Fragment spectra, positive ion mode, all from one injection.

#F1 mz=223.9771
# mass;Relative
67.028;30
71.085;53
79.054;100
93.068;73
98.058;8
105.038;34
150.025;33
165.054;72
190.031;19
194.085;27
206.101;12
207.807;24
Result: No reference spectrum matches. Formula: undetermined. RT = 3.1 min

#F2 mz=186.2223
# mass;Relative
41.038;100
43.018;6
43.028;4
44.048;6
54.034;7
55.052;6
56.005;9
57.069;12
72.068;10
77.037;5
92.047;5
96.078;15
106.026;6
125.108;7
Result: The ion is C12H28N+. Likely class: Organonitrogen compounds. A better scan would help confirm this. RT = 3.0 min.
Fragment ions: 41.038 C3H5+ | 57.069 C4H9+

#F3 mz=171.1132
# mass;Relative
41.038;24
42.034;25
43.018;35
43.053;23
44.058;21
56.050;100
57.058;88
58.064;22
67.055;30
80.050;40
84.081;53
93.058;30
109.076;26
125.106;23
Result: Ion C8H15N2O2+, likely [M+H]+ of C8H14N2O2; structure open. RT = 2.9 min.
Fragment ions: 41.038 C3H5+ | 42.034 C2H4N+ | 43.018 C2H3O+ | 56.050 C3H6N+ | 58.064 C3H8N+ | 67.055 C5H7+ | 84.081 C5H10N+ (loss of C3H5NO2) | 109.076 C6H9N2+ (loss of C2H6O2) | 125.106 C7H13N2+ (loss of CH2O2)

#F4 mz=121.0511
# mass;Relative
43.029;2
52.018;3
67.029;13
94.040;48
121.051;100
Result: [M+H]+ of C5H4N4, probably Purine, c1ncc2nc[nH]c2n1. RT = 3.1 min.
Fragment ions: 52.018 C3H2N+ (loss of C2H3N3) | 67.029 C3H3N2+ (loss of C2H2N2) | 94.040 C4H4N3+ (loss of HCN) | 121.051 precursor
Chance of each structure for C5H4N4 [M+H]+: 0.86 Purine, c1ncc2nc[nH]c2n1 | 0.14 not listed

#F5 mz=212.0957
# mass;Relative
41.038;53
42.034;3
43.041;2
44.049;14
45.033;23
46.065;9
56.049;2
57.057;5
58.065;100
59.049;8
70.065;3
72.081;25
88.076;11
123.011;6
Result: [M]+ of C7H18NO4S, probably C[N+](C)(CCO)CCCS(=O)(=O)[O-]. Likely class: Organic sulfonic acids and derivatives. RT = 2.7 min.
Fragment ions: 41.038 C3H5+ | 44.049 C2H6N+ | 45.033 C2H5O+ | 46.065 C2H8N+ | 58.065 C3H8N+ dimethyliminium | 59.049 C3H7O+ | 72.081 C4H10N+ | 88.076 C4H10NO+ | 123.011 C3H7O3S+ (loss of C4H11NO)
Chance of each structure for C7H17NO4S [M]+: 0.81 C[N+](C)(CCO)CCCS(=O)(=O)[O-] | 0.19 not listed

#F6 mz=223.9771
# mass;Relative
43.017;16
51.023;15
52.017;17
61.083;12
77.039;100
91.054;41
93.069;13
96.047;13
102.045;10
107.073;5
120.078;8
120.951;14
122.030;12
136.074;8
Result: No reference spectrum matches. Formula: undetermined. RT = 2.3 min

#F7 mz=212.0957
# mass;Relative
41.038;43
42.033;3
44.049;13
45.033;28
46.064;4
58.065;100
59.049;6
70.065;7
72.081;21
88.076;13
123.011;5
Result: [M]+ of C7H18NO4S, probably C[N+](C)(CCO)CCCS(=O)(=O)[O-]. Likely class: Organic sulfonic acids and derivatives. RT = 2.6 min.
Fragment ions: 41.038 C3H5+ | 44.049 C2H6N+ | 45.033 C2H5O+ | 46.064 C2H8N+ | 58.065 C3H8N+ dimethyliminium | 59.049 C3H7O+ | 70.065 C4H8N+ | 72.081 C4H10N+ | 88.076 C4H10NO+ | 123.011 C3H7O3S+ (loss of C4H11NO)
Chance of each structure for C7H17NO4S [M]+: 0.81 C[N+](C)(CCO)CCCS(=O)(=O)[O-] | 0.19 not listed

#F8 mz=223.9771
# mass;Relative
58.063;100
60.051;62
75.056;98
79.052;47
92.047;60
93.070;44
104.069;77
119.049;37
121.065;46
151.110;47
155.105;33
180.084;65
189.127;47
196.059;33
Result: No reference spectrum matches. Formula: undetermined. RT = 2.2 min

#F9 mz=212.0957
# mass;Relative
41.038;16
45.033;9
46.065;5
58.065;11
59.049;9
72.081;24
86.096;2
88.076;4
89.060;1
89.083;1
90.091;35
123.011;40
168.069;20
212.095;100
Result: The ion is C7H18NO4S+. Likely class: Organic sulfonic acids and derivatives. RT = 3.2 min.
Fragment ions: 41.038 C3H5+ | 45.033 C2H5O+ | 46.065 C2H8N+ | 58.065 C3H8N+ | 59.049 C3H7O+ | 72.081 C4H10N+ | 86.096 C5H12N+ | 88.076 C4H10NO+ | 90.091 C4H12NO+ | 123.011 C3H7O3S+ (loss of C4H11NO) | 168.069 C5H14NO3S+ (loss of C2H4O) | 212.095 precursor
Chance of each structure for C7H17NO4S [M+H]+: 0.30 C[N+](C)(CCO)CCCS(=O)(=O)[O-] | 0.70 not listed

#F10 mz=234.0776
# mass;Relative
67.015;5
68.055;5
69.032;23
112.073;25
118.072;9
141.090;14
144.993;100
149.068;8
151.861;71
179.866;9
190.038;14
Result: Ion C7H17NNaO4S+, likely [M+Na]+ of C7H17NO4S; structure open. Likely class: Organic sulfonic acids and derivatives. A better scan would help confirm this. RT = 3.1 min.
Fragment ions: 67.015 C2H4NaO+ | 69.032 C2H6NaO+ | 112.073 C4H11NNaO+ | 144.993 C3H6NaO3S+ (loss of C4H11NO)
Chance of each structure for C7H17NO4S [M+Na]+: 0.46 C[N+](C)(CCO)CCCS(=O)(=O)[O-] | 0.54 not listed

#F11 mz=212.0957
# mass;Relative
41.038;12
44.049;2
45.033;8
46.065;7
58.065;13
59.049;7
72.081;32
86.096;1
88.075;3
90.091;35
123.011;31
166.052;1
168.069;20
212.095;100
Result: The ion is C7H18NO4S+. Likely class: Organic sulfonic acids and derivatives. RT = 2.6 min.
Fragment ions: 41.038 C3H5+ | 44.049 C2H6N+ | 45.033 C2H5O+ | 46.065 C2H8N+ | 58.065 C3H8N+ | 59.049 C3H7O+ | 72.081 C4H10N+ | 88.075 C4H10NO+ | 90.091 C4H12NO+ | 123.011 C3H7O3S+ (loss of C4H11NO) | 168.069 C5H14NO3S+ (loss of C2H4O) | 212.095 precursor
Chance of each structure for C7H17NO4S [M+H]+: 0.30 C[N+](C)(CCO)CCCS(=O)(=O)[O-] | 0.70 not listed

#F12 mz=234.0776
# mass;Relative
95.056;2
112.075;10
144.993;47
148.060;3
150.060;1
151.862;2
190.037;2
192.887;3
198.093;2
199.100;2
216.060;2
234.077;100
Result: Ion C7H17NNaO4S+, likely [M+Na]+ of C7H17NO4S; structure open. Likely class: Organic sulfonic acids and derivatives. RT = 3.1 min.
Fragment ions: 112.075 C6H10NO+ | 144.993 C3H6NaO3S+ (loss of C4H11NO) | 148.060 C5H10NO4+ (loss of C2H7NaS) | 234.077 precursor
Chance of each structure for C7H17NO4S [M+Na]+: 0.31 C[N+](C)(CCO)CCCS(=O)(=O)[O-] | 0.69 not listed

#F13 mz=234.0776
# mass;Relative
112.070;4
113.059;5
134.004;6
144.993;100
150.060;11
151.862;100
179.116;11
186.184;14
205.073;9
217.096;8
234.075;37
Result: The ion is C7H17NNaO4S+. A better scan would help confirm this. RT = 2.2 min

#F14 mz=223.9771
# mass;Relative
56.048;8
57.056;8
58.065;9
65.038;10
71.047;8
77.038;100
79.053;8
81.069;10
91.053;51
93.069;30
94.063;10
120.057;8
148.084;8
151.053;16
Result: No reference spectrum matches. Formula: undetermined. RT = 3.1 min

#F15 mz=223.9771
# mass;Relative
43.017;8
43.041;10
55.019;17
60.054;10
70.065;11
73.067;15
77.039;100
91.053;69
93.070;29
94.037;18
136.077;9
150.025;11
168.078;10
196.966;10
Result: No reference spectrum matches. Formula: undetermined. RT = 2.2 min

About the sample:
Organism: Mus musculus
MS platform: Agilent 6545 series quadrupole
Preparation in this study: Feces extracted with methanol-water (3:1) with 13C/15N internal standards; ZIC-pHILIC HILIC LC, Agilent 6545 QTOF, positive mode, data-dependent MS/MS, m/z 85-1200.
Run details: time: day 6; mouse group: A; material: feces; strain: C57BL/6
Title: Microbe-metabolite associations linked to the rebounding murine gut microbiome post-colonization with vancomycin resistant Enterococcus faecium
